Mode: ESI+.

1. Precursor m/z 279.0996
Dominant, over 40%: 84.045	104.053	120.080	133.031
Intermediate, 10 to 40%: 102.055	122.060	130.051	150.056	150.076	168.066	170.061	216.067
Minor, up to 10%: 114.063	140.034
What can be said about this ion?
[M+H]+ of C10H18N2O5S, probably gamma-Glutamylmethionine, CSCCC(NC(=O)CCC(N)C(=O)O)C(=O)O. Class: Carboxylic acids and derivatives. Estimated probability 0.75. Retention time: 0.5 min.
Candidates for C10H18N2O5S [M+H]+, with the chance of each: gamma-Glutamylmethionine, CSCCC(NC(=O)CCC(N)C(=O)O)C(=O)O 75%; other 25%
Peaks: 150.076 C5H12NO4+; 140.034 C6H6NO3+; 133.031 C5H9O2S+ (piece *C(CCSC)C(=O)O); 122.060 C7H8NO+; 120.080 C8H10N+; 104.053 C4H10NS+; 102.055 C4H8NO2+ (piece *CCC(N)C(=O)O); 84.045 C4H6NO+

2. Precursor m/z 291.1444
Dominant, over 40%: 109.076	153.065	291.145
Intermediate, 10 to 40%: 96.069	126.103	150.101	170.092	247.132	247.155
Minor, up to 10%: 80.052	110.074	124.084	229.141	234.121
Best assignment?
Ion C14H19N4O3+, likely [M+H]+ of C14H18N4O3; structure open. Class: Carboxylic acids and derivatives. Estimated probability 0.88. Retention time: 0.6 min.
Candidates for C14H18N4O3 [M+H]+, with the chance of each: Cn1cncc1CC(NC(=O)CCn1cccc1)C(=O)O (in silico) 19%; other 81%
Peaks: 291.145 C14H19N4O3+ (precursor); 247.155 C13H19N4O+ loss of CO2; 247.132 C13H17N3O2+•; 170.092 C7H12N3O2+; 153.065 C7H9N2O2+; 126.103 C6H12N3+; 109.076 C6H9N2+

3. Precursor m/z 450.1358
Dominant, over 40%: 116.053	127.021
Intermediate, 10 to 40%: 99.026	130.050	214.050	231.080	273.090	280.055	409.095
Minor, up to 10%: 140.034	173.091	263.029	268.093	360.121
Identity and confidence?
Tentatively CC=CSCC(NC(=O)CCC(N)C(=O)O)C(=O)NC(CS(=O)C=CC)C(=O)O or a related isomer (C17H27N3O7S2, [M+H]+). Estimated probability 0.51. Retention time: 2.7 min.
Peaks: 409.095 C14H23N3O7S2+•; 360.121 C14H22N3O6S+ loss of C3H6OS; 273.090 C11H17N2O4S+; 173.091 C7H13N2O3+; 140.034 C6H6NO3+; 130.050 C5H8NO3+; 127.021 C6H7OS+; 116.053 C5H10NS+; 99.026 C5H7S+

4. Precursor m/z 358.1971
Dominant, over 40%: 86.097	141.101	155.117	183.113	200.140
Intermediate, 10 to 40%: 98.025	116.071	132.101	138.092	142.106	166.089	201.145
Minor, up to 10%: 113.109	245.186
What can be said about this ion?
Ion formula probably C16H28N3O6+. Estimated probability 0.54. Retention time: 3.5 min.
Peaks: 245.186 C12H25N2O3+; 183.113 C9H15N2O2+; 155.117 C8H15N2O+; 141.101 C7H13N2O+; 138.092 C8H12NO+; 132.101 C6H14NO2+; 116.071 C5H10NO2+; 86.097 C5H12N+

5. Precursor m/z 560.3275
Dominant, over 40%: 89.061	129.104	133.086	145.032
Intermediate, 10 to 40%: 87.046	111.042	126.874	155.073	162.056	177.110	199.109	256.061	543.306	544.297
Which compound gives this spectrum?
The ion is C24H50NO13+. A better scan would help confirm this. Retention time: 3.7 min.

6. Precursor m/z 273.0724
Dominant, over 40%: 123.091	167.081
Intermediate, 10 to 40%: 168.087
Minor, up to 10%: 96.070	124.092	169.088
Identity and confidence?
Small ions: 123.091 C7H11N2+. Formula candidates: C10H13N2O7+ (score 0.13, explains 56%); C11H17N2O2S2+ (score 0.13, explains 56%). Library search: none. Retention time: 3.7 min.

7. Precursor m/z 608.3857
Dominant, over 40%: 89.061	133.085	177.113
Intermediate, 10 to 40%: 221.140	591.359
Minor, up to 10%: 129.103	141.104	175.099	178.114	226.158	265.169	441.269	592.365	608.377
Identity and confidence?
[M+NH4]+ of C26H54O14, probably HO-PEG13-OH, OCCOCCOCCOCCOCCOCCOCCOCCOCCOCCOCCOCCOCCO. Class: Organooxygen compounds. Estimated probability 0.82. Retention time: 3.9 min.
Candidates for C26H54O14 [M+NH4]+, with the chance of each: HO-PEG13-OH, OCCOCCOCCOCCOCCOCCOCCOCCOCCOCCOCCOCCOCCO 82%; other 18%
Peaks: 608.377 C26H58NO14+ (precursor); 591.359 C26H55O14+ loss of NH3; 226.158 C16H20N+; 221.140 C13H19NO2+•; 177.113 C8H17O4+ (piece *CCOCCOCCOCCO); 133.085 C6H13O3+ (piece *CCOCCOCCO)

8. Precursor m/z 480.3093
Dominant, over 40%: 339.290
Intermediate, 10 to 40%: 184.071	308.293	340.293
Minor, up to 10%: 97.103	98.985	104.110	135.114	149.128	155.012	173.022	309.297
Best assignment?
The ion is C23H47NO7P+. A better scan would help confirm this. Estimated probability 0.98. Retention time: 7.2 min.
Peaks: 339.290 C21H39O3+; 308.293 C20H38NO+; 98.985 H4O4P+

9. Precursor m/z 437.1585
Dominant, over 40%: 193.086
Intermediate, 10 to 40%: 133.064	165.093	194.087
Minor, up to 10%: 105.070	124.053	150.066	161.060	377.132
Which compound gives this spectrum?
[M+Na]+ of C23H26O7, probably C=CCc1cc(OC)c(OC(C)C(OC(C)=O)c2ccc3c(c2)OCO3)c(OC)c1. Estimated probability 0.71. Retention time: 7.2 min.
Candidates for C23H26O7 [M+Na]+, with the chance of each: C=CCc1cc(OC)c(OC(C)C(OC(C)=O)c2ccc3c(c2)OCO3)c(OC)c1 71%; other 29%
Peaks: 193.086 C11H13O3+ (piece *Oc1c(OC)cc(CC=C)cc1OC); 161.060 C10H9O2+; 133.064 C9H9O+; 105.070 C8H9+

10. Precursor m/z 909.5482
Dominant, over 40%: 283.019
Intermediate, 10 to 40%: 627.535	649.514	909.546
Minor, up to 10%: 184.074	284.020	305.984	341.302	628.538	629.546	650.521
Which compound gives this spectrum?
Ion C47H83NaO13P+, likely [M+Na]+ of C47H83O13P; structure open. Estimated probability 0.84. Retention time: 8.8 min.
Peaks: 909.546 C47H83NaO13P+ (precursor); 627.535 C41H71O4+; 283.019 C6H13NaO9P+

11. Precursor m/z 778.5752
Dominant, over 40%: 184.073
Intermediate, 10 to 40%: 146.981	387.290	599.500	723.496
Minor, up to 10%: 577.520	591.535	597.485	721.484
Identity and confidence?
Ion formula probably C45H81NO7P+. Retention time: 8.9 min.
Peaks: 599.500 C39H67O4+; 591.535 C38H71O4+; 184.073 C5H15NO4P+

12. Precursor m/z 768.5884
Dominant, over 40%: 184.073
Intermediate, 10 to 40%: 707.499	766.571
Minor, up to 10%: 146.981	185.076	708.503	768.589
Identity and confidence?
Ion formula probably C44H83NO7P+. Another ion of the same compound would help confirm this. Estimated probability 0.79. Retention time: 10.1 min.
Peaks: 768.589 C44H83NO7P+ (precursor); 184.073 C5H15NO4P+

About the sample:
Source given for the study: food metagenome
MS platform: maXis
Preparation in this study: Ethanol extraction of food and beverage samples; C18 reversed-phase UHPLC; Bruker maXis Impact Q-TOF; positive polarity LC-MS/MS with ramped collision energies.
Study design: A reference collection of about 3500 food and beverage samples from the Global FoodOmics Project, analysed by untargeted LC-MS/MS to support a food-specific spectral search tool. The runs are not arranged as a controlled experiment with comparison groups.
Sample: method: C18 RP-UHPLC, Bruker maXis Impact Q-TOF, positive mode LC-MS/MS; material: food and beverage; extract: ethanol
Title: Global Foodomics dataset 3500
MassIVE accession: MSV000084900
